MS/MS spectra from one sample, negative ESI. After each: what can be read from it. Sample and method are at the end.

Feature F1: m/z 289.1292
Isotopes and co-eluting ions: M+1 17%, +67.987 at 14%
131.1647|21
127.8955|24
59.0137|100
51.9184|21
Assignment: The ion is C13H21O7-. A better scan would help confirm this. Confidence 0.97. Elutes at 1651 s. Energy setting: 30.
Assigned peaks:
  m/z 59.0137 C2H3O2-

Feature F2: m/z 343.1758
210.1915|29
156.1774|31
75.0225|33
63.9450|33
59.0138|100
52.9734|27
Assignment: Best ion formula, uncertain: C17H27O7-. Some main peaks are unassigned, so the spectrum may be mixed. The spectrum may be mixed. Elutes at 1650 s. Energy setting: 30.

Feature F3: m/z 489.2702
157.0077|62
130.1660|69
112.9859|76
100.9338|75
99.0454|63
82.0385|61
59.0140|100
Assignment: Best ion formula, uncertain: C24H41O10-. A better scan would help confirm this. Some main peaks are unassigned, so the spectrum may be mixed. The spectrum may be mixed. Elutes at 1649 s. Energy setting: 30.

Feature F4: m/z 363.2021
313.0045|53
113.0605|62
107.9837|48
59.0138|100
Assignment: Best ion formula, uncertain: C17H31O8-. Confidence 0.85. The spectrum may be mixed. Elutes at 1649 s. Energy setting: 30.
Assigned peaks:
  m/z 113.0605 C6H9O2-
  m/z 59.0138 C2H3O2-

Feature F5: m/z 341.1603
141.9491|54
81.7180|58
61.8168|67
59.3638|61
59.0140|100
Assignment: Best ion formula, uncertain: C17H25O7-. A better scan would help confirm this. Some main peaks are unassigned, so the spectrum may be mixed. The spectrum may be mixed. Elutes at 1651 s. Energy setting: 30.

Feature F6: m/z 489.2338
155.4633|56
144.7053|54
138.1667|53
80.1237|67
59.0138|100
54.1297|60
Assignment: Best ion formula, uncertain: C23H37O11-. Another ion of the same compound would help confirm this. Some main peaks are unassigned, so the spectrum may be mixed. The spectrum may be mixed. Elutes at 1650 s. Energy setting: 30.

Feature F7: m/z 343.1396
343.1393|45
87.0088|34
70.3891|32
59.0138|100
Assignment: The ion is C16H23O8-. Confidence 0.98. The spectrum may be mixed. Elutes at 1649 s. Energy setting: 30.
Assigned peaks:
  m/z 343.1393 C16H23O8- (precursor)
  m/z 87.0088 C3H3O3-
  m/z 59.0138 C2H3O2-

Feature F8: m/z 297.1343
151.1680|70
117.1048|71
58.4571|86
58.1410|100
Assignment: Best ion formula, uncertain: C15H21O6-. A better scan would help confirm this. The spectrum may be mixed. Elutes at 1649 s. Energy setting: 30.

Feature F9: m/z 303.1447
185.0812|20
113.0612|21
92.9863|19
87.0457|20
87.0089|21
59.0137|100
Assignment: Best ion formula, uncertain: C14H23O7-. Confidence 0.57. The spectrum may be mixed. Elutes at 1651 s. Energy setting: 30.
Assigned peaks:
  m/z 185.0812 C9H13O4-
  m/z 113.0612 C6H9O2-
  m/z 87.0457 C4H7O2-
  m/z 87.0089 C3H3O3-
  m/z 59.0137 C2H3O2-

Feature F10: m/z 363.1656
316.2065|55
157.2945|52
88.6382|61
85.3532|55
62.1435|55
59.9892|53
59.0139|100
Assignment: The ion is C16H27O9-. A better scan would help confirm this. Some main peaks are unassigned, so the spectrum may be mixed. The spectrum may be mixed. Elutes at 1648 s. Energy setting: 30.

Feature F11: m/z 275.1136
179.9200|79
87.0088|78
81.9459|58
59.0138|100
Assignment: Best ion formula, uncertain: C12H19O7-. Confidence 0.85. The spectrum may be mixed. Elutes at 1650 s. Energy setting: 30.
Assigned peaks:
  m/z 87.0088 C3H3O3-
  m/z 59.0138 C2H3O2-

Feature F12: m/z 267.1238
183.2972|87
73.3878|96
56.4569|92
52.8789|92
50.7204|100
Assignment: Best ion formula, uncertain: C14H19O5-. Another ion of the same compound would help confirm this. The spectrum may be mixed. Elutes at 1647 s. Energy setting: 30.

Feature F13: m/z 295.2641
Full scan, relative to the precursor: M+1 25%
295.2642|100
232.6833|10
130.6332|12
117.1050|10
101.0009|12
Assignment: Best ion formula, uncertain: C19H35O2-. A better scan would help confirm this. Elutes at 1648 s. Energy setting: 30.

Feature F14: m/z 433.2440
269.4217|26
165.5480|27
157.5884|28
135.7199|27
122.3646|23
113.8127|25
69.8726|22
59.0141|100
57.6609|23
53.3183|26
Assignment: The ion is C21H37O9-. Another ion of the same compound would help confirm this. Some main peaks are unassigned, so the spectrum may be mixed. The spectrum may be mixed. Elutes at 1649 s. Energy setting: 30.

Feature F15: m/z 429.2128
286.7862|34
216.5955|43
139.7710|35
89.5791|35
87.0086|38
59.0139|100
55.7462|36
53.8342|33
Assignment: Best ion formula, uncertain: C21H33O9-. Some main peaks are unassigned, so the spectrum may be mixed. The spectrum may be mixed. Elutes at 1651 s. Energy setting: 30.

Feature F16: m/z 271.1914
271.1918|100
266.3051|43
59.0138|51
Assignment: The ion is C15H27O4-. A better scan would help confirm this. Confidence 0.94. The spectrum may be mixed. Elutes at 1649 s. Energy setting: 30.
Assigned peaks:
  m/z 271.1918 C15H27O4- (precursor)
  m/z 59.0138 C2H3O2-

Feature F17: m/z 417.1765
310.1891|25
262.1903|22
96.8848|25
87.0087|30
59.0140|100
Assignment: Best ion formula, uncertain: C19H29O10-. A better scan would help confirm this. Confidence 0.83. The spectrum may be mixed. Elutes at 1649 s. Energy setting: 30.
Assigned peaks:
  m/z 87.0087 C3H3O3-
  m/z 59.0140 C2H3O2-

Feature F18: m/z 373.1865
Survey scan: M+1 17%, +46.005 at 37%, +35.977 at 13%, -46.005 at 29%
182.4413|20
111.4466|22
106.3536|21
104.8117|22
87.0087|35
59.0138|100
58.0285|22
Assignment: Best ion formula, uncertain: C18H29O8-. Confidence 0.90. Elutes at 1650 s. Energy setting: 30.
Assigned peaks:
  m/z 87.0087 C3H3O3-
  m/z 59.0138 C2H3O2-

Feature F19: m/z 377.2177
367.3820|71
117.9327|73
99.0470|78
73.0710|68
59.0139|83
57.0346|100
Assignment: Best ion formula, uncertain: C18H33O8-. Some main peaks are unassigned, so the spectrum may be mixed. The spectrum may be mixed. Elutes at 1649 s. Energy setting: 30.

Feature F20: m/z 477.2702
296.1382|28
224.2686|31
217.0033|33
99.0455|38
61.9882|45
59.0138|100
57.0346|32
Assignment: Best ion formula, uncertain: C23H41O10-. Another ion of the same compound would help confirm this. Confidence 0.54. The spectrum may be mixed. Elutes at 1649 s. Energy setting: 30.
Assigned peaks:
  m/z 99.0455 C5H7O2-
  m/z 59.0138 C2H3O2-
  m/z 57.0346 C3H5O-

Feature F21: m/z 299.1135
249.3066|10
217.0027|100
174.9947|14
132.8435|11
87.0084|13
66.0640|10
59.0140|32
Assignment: Best ion formula, uncertain: C14H19O7-. Another ion of the same compound would help confirm this. Some main peaks are unassigned, so the spectrum may be mixed. The spectrum may be mixed. Elutes at 1648 s. Energy setting: 30.

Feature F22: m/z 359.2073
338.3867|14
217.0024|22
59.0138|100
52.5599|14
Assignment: The ion is C18H31O7-. Confidence 0.92. The spectrum may be mixed. Elutes at 1651 s. Energy setting: 30.
Assigned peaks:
  m/z 59.0138 C2H3O2-

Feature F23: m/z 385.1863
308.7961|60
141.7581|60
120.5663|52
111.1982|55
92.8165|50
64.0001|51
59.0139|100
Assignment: Best ion formula, uncertain: C19H29O8-. Some main peaks are unassigned, so the spectrum may be mixed. The spectrum may be mixed. Elutes at 1650 s. Energy setting: 30.

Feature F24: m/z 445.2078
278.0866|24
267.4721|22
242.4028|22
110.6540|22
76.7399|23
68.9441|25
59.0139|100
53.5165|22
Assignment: Best ion formula, uncertain: C21H33O10-. A better scan would help confirm this. Some main peaks are unassigned, so the spectrum may be mixed. The spectrum may be mixed. Elutes at 1651 s. Energy setting: 30.

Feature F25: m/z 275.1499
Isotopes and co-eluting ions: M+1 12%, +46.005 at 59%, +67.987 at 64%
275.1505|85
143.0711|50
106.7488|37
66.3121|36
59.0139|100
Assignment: The ion is C13H23O6-. Confidence 0.99. Elutes at 1649 s. Energy setting: 30.
Assigned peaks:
  m/z 275.1505 C13H23O6- (precursor)
  m/z 143.0711 C7H11O3-
  m/z 59.0139 C2H3O2-

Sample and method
Species: Caenorhabditis elegans
MS platform: Thermo Orbitrap ID-X Tribrid
Sample metadata: method: negative mode lipidomics, C18; genotype: wild type; time: day 1 adult; medium: NGM plates with OP50, 51 mM NaCl; material: whole worms (day 1 adults); chromatography: Reversed phase; Thermo Accucore Vanquish C18+ UHPLC (100 x 2.1mm, 1.5um)
Data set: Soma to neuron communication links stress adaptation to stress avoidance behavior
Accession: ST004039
